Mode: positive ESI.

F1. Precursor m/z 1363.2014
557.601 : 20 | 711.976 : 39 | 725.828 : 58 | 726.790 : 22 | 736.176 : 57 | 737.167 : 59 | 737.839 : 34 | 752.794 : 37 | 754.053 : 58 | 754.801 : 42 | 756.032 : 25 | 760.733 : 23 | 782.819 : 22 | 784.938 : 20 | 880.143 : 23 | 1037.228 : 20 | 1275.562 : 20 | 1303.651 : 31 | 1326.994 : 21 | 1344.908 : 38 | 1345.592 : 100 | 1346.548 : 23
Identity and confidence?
Tentative composition C94H156NO4+. This ion alone may not settle the call. Some main peaks are unassigned, so the spectrum may be mixed. Observed at 4289 s.

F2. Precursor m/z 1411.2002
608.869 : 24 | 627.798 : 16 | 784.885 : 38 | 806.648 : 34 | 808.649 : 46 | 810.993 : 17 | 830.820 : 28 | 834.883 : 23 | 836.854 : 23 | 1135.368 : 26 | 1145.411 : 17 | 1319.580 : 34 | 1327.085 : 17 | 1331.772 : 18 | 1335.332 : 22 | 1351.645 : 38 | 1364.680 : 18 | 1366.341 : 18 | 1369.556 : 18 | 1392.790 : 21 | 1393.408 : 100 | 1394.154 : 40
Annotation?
Tentative composition C98H156NO4+. This ion alone may not settle the call. Some main peaks are unassigned, so the spectrum may be mixed. Observed at 4268 s.

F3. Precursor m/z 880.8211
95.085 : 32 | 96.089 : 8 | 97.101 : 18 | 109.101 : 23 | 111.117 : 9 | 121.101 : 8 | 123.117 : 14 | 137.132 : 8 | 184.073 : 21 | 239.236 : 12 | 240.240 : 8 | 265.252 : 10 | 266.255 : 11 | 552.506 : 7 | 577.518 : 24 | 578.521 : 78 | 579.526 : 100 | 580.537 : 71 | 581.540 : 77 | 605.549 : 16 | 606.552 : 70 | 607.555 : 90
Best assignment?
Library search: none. No formula scored well. Small ions: 137.132 C10H17+, 123.117 C9H15+, 121.101 C9H13+, 111.117 C8H15+, 109.101 C8H13+, 97.101 C7H13+, 95.085 C7H11+. Observed at 4290 s.

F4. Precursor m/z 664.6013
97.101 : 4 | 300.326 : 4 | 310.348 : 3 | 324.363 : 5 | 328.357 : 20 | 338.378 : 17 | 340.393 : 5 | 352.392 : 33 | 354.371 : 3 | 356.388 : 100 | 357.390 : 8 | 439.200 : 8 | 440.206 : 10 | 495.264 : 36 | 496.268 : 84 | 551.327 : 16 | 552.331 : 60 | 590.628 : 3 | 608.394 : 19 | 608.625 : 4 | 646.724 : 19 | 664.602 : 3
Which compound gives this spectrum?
Tentative composition C45H78NO2+. A better scan would help confirm this. Observed at 4275 s.

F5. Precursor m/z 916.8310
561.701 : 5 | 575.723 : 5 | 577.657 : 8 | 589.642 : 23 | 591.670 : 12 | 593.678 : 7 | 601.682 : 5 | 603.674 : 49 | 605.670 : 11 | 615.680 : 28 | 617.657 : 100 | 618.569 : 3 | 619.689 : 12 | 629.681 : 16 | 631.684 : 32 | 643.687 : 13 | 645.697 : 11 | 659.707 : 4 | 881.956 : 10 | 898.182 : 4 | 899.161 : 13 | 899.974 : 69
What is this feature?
Tentative composition C58H110NO6+. Observed at 4281 s.

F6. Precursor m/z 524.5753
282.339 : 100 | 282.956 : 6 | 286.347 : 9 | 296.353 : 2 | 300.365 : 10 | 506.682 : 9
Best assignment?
Composition C35H74NO+; not identified further. A better scan would help confirm this. Observed at 4284 s.

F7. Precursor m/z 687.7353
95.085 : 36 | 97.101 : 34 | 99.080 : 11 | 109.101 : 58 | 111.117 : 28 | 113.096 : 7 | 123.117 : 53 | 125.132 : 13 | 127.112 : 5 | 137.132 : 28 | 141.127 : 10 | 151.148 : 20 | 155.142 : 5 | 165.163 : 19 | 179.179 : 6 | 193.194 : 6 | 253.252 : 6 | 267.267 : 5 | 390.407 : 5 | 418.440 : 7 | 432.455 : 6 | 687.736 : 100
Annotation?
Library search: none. Ranked ion formulas (unconfirmed): C48H95O+ 0.45. Small ions: 165.163 C12H21+, 151.148 C11H19+, 137.132 C10H17+, 125.132 C9H17+, 123.117 C9H15+, 111.117 C8H15+, 109.101 C8H13+, 97.101 C7H13+, 95.085 C7H11+. Observed at 4279 s.

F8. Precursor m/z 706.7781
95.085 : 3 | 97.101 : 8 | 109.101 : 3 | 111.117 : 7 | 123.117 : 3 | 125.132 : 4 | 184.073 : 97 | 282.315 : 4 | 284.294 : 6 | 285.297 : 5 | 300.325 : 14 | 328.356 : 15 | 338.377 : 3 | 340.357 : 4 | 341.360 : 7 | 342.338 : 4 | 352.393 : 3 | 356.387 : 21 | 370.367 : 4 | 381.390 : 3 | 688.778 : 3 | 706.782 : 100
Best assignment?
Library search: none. No formula scored well. Small ions: 111.117 C8H15+, 97.101 C7H13+. Observed at 4282 s.

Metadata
Species: Homo sapiens
Acquired on: LTQ Orbitrap Velos
Treatment: icMERS-CoV infection
Time: 36 h
Material: primary lung fibroblasts
Method: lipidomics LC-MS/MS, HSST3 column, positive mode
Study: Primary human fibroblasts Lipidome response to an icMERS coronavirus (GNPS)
